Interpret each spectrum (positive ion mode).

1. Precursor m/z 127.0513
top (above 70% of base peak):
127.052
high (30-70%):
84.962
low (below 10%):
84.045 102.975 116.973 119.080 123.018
Mass differences fit HNCO to 84.045. Low-mass fragments fit 84.045 C4H6NO+. Retention 0.6 min.

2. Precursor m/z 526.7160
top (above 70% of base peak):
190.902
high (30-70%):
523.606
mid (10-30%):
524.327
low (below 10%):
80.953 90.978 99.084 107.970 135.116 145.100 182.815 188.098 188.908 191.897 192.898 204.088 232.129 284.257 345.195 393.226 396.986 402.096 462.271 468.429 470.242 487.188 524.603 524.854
Low-mass fragments fit 145.100 C11H13+, 135.116 C10H15+. Retention 9.2 min.

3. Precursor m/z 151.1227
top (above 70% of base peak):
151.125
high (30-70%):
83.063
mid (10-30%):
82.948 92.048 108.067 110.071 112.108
Ion C9H15N2+, likely [M+H]+ of C9H14N2; structure open. Retention 9.9 min.

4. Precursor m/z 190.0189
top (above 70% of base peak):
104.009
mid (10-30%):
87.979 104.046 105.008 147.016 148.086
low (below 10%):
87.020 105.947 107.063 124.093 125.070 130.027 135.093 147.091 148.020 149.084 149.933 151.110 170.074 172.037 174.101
No annotation. Retention 10.1 min.

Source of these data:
Organism or sample type: Homo sapiens
Acquired on: maXis impact HD
Preparation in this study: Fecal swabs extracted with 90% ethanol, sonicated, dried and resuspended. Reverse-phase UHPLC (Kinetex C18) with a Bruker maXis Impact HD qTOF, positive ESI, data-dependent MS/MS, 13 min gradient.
Material: stool (fecal swab)
Method: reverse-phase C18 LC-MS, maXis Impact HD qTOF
Extract: 90% ethanol-water
Title: American Gut Phase 1 - Metabolomics
Accession: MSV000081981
